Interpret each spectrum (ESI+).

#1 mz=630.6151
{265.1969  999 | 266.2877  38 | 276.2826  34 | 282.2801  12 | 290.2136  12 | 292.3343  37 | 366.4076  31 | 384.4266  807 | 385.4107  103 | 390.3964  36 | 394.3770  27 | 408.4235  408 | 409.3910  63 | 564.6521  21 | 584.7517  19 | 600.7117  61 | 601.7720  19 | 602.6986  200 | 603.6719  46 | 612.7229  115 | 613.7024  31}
Ion formula probably C42H80NO2+. A better scan would help confirm this. It comes off at 62.8 min.

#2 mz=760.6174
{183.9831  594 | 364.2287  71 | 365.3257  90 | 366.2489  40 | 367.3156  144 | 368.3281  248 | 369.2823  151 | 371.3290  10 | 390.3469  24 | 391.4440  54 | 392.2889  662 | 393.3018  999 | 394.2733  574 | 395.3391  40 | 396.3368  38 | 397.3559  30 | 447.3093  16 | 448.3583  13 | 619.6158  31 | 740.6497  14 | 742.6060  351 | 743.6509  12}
Ion formula probably C43H87NO7P+. A better scan would help confirm this. It comes off at 62.3 min.

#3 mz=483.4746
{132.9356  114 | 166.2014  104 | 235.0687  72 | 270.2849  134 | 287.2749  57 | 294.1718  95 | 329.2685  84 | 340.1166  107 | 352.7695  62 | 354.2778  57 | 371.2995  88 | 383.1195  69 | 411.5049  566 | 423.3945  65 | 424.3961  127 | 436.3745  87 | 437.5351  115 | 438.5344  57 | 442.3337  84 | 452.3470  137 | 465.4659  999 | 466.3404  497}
Ion formula probably C31H63O3+. It comes off at 62.6 min.

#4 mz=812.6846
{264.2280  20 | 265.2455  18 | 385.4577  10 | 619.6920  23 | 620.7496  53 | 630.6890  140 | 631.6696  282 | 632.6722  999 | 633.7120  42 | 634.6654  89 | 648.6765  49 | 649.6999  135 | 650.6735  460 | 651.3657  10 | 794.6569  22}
Ion formula probably C48H95NO6P+. This ion alone may not settle the call. It comes off at 62.9 min.
Assigned peaks: 632.6722 = C43H86NO+; 630.6890 = C44H88N+

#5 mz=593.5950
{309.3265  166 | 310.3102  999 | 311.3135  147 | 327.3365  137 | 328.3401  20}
Likely CCCCCCCCCCCCCCCCCC(=O)NCCNC(=O)CCCCCCCCCCCCCCCCC or a close isomer (C38H76N2O2, [M+H]+). Likely class: Fatty Acyls. It comes off at 62.7 min.
Structure candidates for C38H76N2O2 [M+H]+, most likely first: 75% CCCCCCCCCCCCCCCCCC(=O)NCCNC(=O)CCCCCCCCCCCCCCCCC; 25% not listed
Assigned peaks: 327.3365 = C20H43N2O+; 310.3102 = C20H40NO+; 309.3265 = C20H41N2+

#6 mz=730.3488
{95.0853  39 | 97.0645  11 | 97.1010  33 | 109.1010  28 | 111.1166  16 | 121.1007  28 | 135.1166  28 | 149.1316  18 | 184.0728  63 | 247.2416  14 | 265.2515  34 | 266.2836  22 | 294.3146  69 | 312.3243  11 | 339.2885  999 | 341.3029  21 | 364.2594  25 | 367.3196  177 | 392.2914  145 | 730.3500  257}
Ranked ion formulas (unconfirmed): C31H56NO18+ (score 0.12, explains 100%). It comes off at 61.9 min.

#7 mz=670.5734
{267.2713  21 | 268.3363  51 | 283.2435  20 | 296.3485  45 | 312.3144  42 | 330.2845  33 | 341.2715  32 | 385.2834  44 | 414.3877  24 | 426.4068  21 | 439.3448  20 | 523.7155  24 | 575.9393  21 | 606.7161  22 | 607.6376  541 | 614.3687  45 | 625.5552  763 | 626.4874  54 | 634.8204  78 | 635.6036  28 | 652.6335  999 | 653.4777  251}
Ion formula probably C43H76NO4+. It comes off at 63.1 min.

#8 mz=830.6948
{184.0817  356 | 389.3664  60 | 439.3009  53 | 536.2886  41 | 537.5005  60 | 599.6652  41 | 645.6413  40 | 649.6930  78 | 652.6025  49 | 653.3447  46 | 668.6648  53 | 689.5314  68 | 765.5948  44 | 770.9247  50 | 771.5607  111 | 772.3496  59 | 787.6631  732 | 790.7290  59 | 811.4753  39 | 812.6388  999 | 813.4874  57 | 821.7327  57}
Ion formula probably C48H97NO7P+. A better scan would help confirm this. It comes off at 62.7 min.

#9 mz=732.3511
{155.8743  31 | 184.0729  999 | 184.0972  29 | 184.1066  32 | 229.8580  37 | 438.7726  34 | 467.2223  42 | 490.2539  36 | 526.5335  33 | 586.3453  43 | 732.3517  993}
Ranked ion formulas (unconfirmed): C45H50NO8+ (score 0.30, explains 66%); C36H55NNaO13+ (score 0.15, explains 73%). It comes off at 62.1 min.

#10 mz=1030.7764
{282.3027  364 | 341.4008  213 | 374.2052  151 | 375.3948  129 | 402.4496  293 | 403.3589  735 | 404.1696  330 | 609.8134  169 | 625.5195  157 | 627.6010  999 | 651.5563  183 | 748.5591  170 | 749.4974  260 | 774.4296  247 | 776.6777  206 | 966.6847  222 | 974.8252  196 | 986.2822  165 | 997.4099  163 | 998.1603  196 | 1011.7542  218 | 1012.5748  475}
Ion formula probably C61H109NO9P+. A better scan would help confirm this. It comes off at 62.5 min.

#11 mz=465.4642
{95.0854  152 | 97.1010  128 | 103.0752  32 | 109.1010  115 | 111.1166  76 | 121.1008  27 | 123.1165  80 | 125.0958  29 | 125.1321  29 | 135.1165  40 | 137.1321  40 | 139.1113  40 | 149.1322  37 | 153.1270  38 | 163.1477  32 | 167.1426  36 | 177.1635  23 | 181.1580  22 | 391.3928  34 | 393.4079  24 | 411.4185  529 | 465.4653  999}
Ion formula probably C31H61O2+. This ion alone may not settle the call. It comes off at 62.6 min.
Assigned peaks: 465.4653 = C31H61O2+ (precursor); 411.4185 = C27H55O2+ loss of C4H6; 393.4079 = C27H53O+ loss of C4H8O; 391.3928 = C27H51O+ loss of C4H10O; 181.1580 = C12H21O+; 177.1635 = C13H21+; 167.1426 = C11H19O+; 163.1477 = C12H19+; 153.1270 = C10H17O+; 149.1322 = C11H17+; 139.1113 = C9H15O+; 137.1321 = C10H17+; 135.1165 = C10H15+; 125.1321 = C9H17+; 125.0958 = C8H13O+; 123.1165 = C9H15+; 121.1008 = C9H13+; 111.1166 = C8H15+; 109.1010 = C8H13+; 103.0752 = C5H11O2+; 97.1010 = C7H13+; 95.0854 = C7H11+

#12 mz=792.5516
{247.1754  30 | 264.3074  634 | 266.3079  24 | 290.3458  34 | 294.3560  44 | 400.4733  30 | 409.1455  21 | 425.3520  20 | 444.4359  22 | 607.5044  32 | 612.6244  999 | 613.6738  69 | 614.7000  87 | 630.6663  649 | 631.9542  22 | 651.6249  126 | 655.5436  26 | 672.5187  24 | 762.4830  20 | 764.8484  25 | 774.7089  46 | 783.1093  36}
Ion formula probably C45H79NO8P+. A better scan would help confirm this. Much of the strong signal is not assigned to this ion. It comes off at 63.2 min.

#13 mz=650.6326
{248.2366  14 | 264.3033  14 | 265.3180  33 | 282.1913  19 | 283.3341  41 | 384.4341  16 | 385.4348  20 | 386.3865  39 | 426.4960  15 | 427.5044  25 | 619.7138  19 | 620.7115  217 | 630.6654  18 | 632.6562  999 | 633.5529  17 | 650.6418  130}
Likely inorganic or metal-containing ion. A better scan would help confirm this. It comes off at 63.0 min.

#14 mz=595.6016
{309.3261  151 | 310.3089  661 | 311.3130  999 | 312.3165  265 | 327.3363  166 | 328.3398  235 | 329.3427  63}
Ion formula probably C38H77N2O2+. The selected precursor is its M+2 isotope peak. It comes off at 62.8 min.

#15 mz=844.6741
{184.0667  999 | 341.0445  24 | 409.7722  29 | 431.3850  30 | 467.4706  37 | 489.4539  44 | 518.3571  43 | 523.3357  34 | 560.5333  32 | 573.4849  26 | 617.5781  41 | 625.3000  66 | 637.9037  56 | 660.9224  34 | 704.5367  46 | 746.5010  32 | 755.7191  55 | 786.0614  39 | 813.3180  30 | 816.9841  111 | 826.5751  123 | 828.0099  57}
Ion formula probably C48H95NO8P+. A better scan would help confirm this. It comes off at 62.4 min.

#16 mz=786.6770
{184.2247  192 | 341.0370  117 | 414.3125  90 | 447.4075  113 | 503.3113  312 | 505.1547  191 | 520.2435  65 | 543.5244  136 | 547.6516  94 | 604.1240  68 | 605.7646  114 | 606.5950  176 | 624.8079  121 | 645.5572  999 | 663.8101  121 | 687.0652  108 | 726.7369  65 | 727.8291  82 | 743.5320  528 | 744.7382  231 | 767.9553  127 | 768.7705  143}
Ion formula probably C46H92NO8+. A better scan would help confirm this. It comes off at 62.2 min.

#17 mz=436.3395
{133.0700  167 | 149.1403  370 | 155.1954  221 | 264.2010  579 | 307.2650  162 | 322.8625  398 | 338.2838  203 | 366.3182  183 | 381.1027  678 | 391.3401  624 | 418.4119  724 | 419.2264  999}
Ion formula probably C26H46NO4+. A better scan would help confirm this. It comes off at 63.1 min.

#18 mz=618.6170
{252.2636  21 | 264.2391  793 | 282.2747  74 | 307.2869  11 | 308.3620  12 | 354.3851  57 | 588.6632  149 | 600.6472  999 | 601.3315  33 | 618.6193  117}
The ion is C41H80NO2+. A better scan would help confirm this. Much of the strong signal is not assigned to this ion. It comes off at 62.4 min.

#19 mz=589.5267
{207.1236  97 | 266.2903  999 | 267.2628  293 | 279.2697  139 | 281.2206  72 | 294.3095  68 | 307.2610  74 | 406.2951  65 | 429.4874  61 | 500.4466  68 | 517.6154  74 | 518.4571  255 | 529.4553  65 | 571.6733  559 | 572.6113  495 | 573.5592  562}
Ion formula probably C37H69N2O3+. This ion alone may not settle the call. It comes off at 62.1 min.

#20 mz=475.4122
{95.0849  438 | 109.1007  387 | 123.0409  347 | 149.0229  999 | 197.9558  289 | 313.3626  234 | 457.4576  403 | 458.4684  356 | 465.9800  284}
Ion formula probably C31H55O3+. It comes off at 62.0 min.

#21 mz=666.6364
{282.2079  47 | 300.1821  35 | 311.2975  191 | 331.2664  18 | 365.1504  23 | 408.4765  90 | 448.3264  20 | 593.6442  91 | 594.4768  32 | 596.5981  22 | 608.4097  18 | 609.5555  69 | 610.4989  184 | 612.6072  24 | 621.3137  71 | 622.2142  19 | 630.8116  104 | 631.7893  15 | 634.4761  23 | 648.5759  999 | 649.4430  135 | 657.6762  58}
Ion formula probably C42H84NO4+. Much of the strong signal is not assigned to this ion. It comes off at 62.8 min.

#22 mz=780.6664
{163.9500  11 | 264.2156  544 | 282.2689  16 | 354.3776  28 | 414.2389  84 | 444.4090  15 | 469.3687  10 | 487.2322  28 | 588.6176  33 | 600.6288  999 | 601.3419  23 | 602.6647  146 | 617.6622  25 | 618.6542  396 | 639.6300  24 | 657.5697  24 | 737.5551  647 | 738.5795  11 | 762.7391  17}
The ion is C47H90NO7+. A better scan would help confirm this. It comes off at 62.3 min.

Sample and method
Source: Mus musculus
Instrument: LTQ Orbitrap Velos
Study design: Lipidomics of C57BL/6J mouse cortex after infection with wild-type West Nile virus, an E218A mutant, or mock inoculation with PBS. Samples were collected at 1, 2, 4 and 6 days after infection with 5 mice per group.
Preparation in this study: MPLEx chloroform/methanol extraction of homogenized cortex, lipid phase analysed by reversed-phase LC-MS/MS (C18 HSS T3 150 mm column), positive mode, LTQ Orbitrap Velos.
Extract: MPLEx chloroform/methanol, lipid phase
Time: 2 days
Method: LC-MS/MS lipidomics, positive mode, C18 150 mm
Treatment: West Nile virus E218A mutant
Strain: C57BL/6J
Material: brain cortex
Data set: Mouse cortex lipidome response to West Nile Virus
Repository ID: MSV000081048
